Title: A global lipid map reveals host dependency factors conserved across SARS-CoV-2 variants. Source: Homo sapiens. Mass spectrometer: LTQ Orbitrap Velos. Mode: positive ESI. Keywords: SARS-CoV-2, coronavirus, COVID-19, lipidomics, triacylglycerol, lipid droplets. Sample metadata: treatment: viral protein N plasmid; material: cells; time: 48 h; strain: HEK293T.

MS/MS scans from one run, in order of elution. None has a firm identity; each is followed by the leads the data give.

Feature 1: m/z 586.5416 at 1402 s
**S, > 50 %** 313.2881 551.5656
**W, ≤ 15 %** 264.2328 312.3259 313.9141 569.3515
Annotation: Ion formula C35H72NO5+; adduct and structure open. This scan alone may not settle the call.

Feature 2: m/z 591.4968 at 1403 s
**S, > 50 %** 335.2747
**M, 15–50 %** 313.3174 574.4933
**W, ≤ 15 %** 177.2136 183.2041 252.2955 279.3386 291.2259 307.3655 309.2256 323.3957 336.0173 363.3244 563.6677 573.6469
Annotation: Ion formula probably C35H68NaO5+. This ion alone may not settle the call.

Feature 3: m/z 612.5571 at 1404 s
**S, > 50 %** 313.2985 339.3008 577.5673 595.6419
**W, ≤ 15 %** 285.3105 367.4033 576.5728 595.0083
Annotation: Ion formula C37H74NO5+; adduct and structure open. This scan alone may not settle the call.

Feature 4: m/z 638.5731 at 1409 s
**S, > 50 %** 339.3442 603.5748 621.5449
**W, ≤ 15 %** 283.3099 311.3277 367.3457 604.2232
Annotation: Ion formula probably C39H76NO5+. This scan alone may not settle the call. Much of the strong signal is not assigned to this ion.

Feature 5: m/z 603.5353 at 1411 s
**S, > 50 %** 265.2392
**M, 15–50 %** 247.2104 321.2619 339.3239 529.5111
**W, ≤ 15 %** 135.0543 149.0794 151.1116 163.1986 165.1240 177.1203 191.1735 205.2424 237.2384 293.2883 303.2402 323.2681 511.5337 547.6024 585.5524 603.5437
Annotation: Ion formula probably C39H71O4+. This scan alone may not settle the call. Much of the strong signal is not assigned to this ion.

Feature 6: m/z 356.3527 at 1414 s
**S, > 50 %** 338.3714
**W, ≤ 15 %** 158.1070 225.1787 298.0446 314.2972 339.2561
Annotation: Ion formula C22H46NO2+; adduct and structure open. Much of the strong signal is not assigned to this ion.

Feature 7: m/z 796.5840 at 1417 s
**S, > 50 %** 120.9664 164.0088 [C2H8NNaO4P+] 633.5833 [C41H77O4+] 655.5651 [C41H76NaO4+]
**M, 15–50 %** 753.5421 [C41H79NaO8P+ loss of C2H5N] 796.5790 [precursor]
**W, ≤ 15 %** 145.9981 [C2H6NNaO3P+] 146.9821 184.0738 264.2693 [C18H34N+] 265.2726 266.2759 441.2391 [C21H39NaO6P+] 471.2856 489.2966 673.5754 737.5460
Annotation: Ion formula probably C43H84NNaO8P+.

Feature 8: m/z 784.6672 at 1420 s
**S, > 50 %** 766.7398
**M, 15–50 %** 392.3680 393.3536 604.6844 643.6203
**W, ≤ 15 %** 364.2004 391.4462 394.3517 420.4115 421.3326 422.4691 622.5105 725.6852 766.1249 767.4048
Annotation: Ion formula probably C46H90NO8+. This scan alone may not settle the call. Much of the strong signal is not assigned to this ion.

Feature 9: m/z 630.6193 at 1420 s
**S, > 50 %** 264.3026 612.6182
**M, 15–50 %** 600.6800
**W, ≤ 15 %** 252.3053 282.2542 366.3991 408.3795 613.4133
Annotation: Ion formula C42H80NO2+; adduct and structure open. This scan alone may not settle the call. Much of the strong signal is not assigned to this ion.

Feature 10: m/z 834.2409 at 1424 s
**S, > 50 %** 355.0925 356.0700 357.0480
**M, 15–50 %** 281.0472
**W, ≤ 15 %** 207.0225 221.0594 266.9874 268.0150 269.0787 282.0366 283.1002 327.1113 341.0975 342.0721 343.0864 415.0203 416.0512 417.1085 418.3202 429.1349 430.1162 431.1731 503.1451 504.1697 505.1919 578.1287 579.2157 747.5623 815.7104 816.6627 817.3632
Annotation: Likely siloxane background ion. This scan alone may not settle the call.

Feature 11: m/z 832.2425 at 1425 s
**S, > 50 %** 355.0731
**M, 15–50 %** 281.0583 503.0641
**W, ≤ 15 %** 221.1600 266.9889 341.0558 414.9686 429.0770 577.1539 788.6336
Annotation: Likely siloxane background ion. This scan alone may not settle the call.

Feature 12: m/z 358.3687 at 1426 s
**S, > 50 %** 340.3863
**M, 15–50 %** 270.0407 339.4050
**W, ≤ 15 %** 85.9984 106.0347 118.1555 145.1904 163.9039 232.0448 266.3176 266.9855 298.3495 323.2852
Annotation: Ion formula probably C22H48NO2+. Much of the strong signal is not assigned to this ion.

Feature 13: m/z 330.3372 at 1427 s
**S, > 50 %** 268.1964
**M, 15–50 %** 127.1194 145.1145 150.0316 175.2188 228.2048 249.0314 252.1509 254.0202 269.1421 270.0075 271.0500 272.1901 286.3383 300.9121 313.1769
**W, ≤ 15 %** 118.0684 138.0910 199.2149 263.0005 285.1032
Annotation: Ion formula probably C20H44NO2+. Much of the strong signal is not assigned to this ion.

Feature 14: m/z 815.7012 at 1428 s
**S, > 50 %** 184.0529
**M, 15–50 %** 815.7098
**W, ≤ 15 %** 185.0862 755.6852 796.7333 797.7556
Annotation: Probably SM 42:1;O2, C47H95N2O6P, as [M+H]+. This scan alone may not settle the call.

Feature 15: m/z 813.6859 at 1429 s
**S, > 50 %** 184.0377 [C4H11NO5P+] 753.6868
**M, 15–50 %** 754.6476 [C45H89NO5P+ loss of C2H5NO] 795.6506 [C47H90NO6P+•]
**W, ≤ 15 %** 207.9415 606.7156 629.7582 630.7526 752.7755 771.7167 796.6501
Annotation: Ion formula probably C47H94N2O6P+. This scan alone may not settle the call.

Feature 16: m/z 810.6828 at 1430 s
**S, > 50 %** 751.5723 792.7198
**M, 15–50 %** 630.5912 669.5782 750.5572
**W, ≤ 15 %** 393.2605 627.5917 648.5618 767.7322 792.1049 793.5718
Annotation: Ion formula probably C48H92NO8+. This scan alone may not settle the call. Much of the strong signal is not assigned to this ion.
